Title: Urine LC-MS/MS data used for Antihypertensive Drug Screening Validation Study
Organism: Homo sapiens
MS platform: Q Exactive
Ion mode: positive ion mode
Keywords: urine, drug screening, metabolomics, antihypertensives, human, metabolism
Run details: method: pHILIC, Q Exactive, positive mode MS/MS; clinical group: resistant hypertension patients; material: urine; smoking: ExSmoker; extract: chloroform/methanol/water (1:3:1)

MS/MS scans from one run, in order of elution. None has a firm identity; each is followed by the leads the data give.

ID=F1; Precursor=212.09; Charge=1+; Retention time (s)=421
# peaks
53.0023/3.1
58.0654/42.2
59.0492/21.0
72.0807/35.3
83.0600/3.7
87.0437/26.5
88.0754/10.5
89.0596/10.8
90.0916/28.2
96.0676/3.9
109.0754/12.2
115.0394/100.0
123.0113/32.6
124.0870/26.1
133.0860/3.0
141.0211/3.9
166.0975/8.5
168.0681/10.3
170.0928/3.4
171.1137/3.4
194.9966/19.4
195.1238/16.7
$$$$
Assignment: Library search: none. No formula scored well. Low-mass fragments fit 115.0394 C5H7O3+, 72.0807 C4H10N+, 58.0654 C3H8N+.

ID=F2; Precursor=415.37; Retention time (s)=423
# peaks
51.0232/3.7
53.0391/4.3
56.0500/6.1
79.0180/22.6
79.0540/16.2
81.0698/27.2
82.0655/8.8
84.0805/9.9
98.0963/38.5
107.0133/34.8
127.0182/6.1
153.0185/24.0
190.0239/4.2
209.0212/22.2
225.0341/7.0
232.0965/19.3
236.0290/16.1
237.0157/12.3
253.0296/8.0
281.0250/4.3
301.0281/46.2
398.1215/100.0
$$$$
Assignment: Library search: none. No formula scored well. Low-mass fragments fit 98.0963 C6H12N+, 81.0698 C6H9+, 79.0180 C5H3O+.

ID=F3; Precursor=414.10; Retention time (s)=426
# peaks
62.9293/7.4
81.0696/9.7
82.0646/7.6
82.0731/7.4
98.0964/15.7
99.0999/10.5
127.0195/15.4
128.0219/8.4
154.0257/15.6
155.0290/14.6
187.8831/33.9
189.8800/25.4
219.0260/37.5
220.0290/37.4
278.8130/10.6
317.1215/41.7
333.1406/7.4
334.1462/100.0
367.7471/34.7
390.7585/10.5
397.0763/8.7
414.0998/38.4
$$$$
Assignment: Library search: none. No formula scored well. Low-mass fragments fit 98.0964 C6H12N+, 82.0646 C5H8N+, 81.0696 C6H9+.

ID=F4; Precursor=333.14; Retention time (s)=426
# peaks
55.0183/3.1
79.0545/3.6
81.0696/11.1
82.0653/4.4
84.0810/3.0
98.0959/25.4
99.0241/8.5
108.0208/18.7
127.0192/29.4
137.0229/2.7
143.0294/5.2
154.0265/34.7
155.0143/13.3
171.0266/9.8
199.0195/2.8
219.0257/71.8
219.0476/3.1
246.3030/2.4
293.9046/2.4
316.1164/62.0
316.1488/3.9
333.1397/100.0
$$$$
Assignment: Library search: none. No formula scored well. Low-mass fragments fit 82.0653 C5H8N+, 81.0696 C6H9+, 79.0545 C6H7+.

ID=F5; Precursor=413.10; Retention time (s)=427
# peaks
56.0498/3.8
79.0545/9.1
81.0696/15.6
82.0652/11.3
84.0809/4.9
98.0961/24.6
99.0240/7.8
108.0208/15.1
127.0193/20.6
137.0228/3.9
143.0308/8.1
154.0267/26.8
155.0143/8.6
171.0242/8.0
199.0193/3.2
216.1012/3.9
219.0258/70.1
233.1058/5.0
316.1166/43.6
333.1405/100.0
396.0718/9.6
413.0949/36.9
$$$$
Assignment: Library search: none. No formula scored well. Low-mass fragments fit 98.0961 C6H12N+, 82.0652 C5H8N+, 81.0696 C6H9+.

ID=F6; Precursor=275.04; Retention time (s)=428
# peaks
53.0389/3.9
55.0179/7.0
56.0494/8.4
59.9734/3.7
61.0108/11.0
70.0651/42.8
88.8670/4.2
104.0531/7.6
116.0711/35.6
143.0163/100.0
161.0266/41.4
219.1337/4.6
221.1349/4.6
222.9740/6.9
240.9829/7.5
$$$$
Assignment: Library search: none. No formula scored well. Low-mass fragments fit 70.0651 C4H8N+, 56.0494 C3H6N+, 55.0179 C3H3O+. Possible markers: 70.0651 (proline immonium).

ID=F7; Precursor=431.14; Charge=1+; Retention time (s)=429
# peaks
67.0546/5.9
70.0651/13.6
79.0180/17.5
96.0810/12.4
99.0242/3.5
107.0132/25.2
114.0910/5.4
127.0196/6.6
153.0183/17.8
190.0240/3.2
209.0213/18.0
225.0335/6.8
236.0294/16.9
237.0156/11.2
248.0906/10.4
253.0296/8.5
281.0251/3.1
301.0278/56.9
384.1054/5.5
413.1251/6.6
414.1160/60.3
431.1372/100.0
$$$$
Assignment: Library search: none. No formula scored well. Low-mass fragments fit 96.0810 C6H10N+, 79.0180 C5H3O+, 70.0651 C4H8N+. Possible markers: 70.0651 (proline immonium).

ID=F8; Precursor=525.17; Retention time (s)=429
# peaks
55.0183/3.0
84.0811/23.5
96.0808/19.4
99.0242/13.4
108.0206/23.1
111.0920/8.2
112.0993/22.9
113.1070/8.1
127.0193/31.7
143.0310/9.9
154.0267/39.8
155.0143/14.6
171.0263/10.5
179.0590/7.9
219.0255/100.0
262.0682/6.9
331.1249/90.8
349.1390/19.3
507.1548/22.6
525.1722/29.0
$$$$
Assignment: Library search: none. No formula scored well. Low-mass fragments fit 111.0920 C6H11N2+, 96.0808 C6H10N+, 84.0811 C5H10N+. Possible markers: 84.0811 (lysine or pipecolate immonium).

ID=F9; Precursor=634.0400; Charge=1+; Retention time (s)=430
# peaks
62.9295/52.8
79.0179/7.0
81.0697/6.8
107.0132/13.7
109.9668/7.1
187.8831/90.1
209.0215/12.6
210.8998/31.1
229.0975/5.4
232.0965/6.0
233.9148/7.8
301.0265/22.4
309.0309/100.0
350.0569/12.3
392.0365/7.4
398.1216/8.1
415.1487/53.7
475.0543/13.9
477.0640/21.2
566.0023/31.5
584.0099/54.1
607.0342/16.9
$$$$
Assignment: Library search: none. No formula scored well. Low-mass fragments fit 81.0697 C6H9+, 79.0179 C5H3O+.

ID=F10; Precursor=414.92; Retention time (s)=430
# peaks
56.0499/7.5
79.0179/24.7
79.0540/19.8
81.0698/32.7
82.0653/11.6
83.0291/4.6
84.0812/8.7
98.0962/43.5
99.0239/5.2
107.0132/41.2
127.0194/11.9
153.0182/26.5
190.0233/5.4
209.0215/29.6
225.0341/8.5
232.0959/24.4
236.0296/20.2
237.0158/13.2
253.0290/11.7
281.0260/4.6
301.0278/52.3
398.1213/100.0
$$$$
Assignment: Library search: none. No formula scored well. Low-mass fragments fit 98.0962 C6H12N+, 81.0698 C6H9+, 79.0179 C5H3O+.

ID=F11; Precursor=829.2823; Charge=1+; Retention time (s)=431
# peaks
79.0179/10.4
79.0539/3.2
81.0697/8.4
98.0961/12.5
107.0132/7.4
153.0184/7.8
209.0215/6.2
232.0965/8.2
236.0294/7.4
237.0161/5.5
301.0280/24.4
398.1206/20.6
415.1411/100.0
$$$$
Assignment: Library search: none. No formula scored well. Low-mass fragments fit 98.0961 C6H12N+, 81.0697 C6H9+, 79.0179 C5H3O+.

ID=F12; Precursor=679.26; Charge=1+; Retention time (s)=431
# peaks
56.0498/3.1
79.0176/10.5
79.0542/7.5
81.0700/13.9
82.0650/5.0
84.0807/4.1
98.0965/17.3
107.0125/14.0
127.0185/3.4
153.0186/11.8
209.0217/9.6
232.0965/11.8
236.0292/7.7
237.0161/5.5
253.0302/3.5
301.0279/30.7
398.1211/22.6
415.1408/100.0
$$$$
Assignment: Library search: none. No formula scored well. Low-mass fragments fit 98.0965 C6H12N+, 81.0700 C6H9+, 79.0176 C5H3O+.

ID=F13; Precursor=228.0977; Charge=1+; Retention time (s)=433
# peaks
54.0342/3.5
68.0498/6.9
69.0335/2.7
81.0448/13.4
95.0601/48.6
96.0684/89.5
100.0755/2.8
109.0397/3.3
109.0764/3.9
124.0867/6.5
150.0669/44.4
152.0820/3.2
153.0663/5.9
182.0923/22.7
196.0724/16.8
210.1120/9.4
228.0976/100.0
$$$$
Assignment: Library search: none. No formula scored well. Low-mass fragments fit 95.0601 C5H7N2+, 81.0448 C4H5N2+, 68.0498 C4H6N+.

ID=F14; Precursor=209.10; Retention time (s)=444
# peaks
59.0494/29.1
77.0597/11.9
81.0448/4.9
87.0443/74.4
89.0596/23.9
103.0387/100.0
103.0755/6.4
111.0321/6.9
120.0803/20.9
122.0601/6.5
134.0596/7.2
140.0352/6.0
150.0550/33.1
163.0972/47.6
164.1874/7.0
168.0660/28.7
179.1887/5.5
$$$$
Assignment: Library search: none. No formula scored well. Low-mass fragments fit 103.0387 C4H7O3+, 89.0596 C4H9O2+, 59.0494 C3H7O+. Possible markers: 89.0596 (polyethylene glycol unit).

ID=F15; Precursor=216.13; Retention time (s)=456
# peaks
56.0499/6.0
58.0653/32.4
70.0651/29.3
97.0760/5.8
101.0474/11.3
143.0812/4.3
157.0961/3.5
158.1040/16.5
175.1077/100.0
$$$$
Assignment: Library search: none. No formula scored well. Low-mass fragments fit 58.0653 C3H8N+.

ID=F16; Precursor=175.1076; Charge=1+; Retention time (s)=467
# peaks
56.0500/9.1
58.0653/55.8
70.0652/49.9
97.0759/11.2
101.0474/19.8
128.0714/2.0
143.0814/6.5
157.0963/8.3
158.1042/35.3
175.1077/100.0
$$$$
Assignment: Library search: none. No formula scored well. Low-mass fragments fit 97.0759 C5H9N2+, 70.0652 C4H8N+, 58.0653 C3H8N+. Possible markers: 70.0652 (proline immonium).

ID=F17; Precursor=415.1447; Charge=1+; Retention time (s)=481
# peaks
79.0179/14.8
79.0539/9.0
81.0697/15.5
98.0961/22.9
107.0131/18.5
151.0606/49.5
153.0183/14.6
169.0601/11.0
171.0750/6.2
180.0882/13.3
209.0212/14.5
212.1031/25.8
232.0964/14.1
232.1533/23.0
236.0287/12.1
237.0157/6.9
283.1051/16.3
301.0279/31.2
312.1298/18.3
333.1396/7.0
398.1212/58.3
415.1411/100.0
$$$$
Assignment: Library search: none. No formula scored well. Low-mass fragments fit 98.0961 C6H12N+, 81.0697 C6H9+, 79.0179 C5H3O+.

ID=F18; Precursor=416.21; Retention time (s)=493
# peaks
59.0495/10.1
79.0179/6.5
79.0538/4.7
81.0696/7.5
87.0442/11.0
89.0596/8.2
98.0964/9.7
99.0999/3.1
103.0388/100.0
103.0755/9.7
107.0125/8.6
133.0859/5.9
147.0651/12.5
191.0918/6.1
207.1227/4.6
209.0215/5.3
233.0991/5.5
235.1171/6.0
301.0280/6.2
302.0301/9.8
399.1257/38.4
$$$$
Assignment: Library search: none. No formula scored well. Low-mass fragments fit 147.0651 C6H11O4+, 103.0388 C4H7O3+, 87.0442 C4H7O2+.

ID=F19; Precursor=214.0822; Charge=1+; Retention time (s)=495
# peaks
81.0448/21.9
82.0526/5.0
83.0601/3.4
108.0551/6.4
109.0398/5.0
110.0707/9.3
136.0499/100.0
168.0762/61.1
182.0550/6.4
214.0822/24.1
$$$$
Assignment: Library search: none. No formula scored well. Low-mass fragments fit 168.0762 C7H10N3O2+, 110.0707 C5H8N3+, 81.0448 C4H5N2+.

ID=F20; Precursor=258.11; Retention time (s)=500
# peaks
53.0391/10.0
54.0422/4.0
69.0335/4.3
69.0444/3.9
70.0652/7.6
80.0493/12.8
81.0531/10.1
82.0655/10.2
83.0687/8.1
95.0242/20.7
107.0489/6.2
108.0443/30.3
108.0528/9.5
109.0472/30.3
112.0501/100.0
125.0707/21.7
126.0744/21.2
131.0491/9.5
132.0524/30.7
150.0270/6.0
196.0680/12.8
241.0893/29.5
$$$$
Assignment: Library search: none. No formula scored well. Low-mass fragments fit 125.0707 C6H9N2O+, 112.0501 C4H6N3O+, 108.0443 C6H6NO+.

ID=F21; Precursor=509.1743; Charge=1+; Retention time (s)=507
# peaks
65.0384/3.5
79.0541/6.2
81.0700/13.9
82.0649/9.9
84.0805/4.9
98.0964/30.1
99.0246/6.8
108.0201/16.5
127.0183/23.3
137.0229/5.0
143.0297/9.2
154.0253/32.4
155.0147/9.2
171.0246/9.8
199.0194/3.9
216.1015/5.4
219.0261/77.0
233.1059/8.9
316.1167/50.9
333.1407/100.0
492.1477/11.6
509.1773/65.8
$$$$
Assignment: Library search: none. No formula scored well. Low-mass fragments fit 98.0964 C6H12N+, 82.0649 C5H8N+, 81.0700 C6H9+.

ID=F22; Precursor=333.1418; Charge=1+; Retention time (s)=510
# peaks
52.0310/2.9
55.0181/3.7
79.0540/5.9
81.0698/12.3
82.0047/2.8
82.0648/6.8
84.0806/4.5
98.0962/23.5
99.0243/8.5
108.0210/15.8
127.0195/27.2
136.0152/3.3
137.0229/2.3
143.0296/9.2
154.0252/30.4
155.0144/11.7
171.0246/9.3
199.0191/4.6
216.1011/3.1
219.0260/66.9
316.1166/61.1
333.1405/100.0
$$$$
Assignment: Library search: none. No formula scored well. Low-mass fragments fit 98.0962 C6H12N+, 82.0648 C5H8N+, 81.0698 C6H9+.
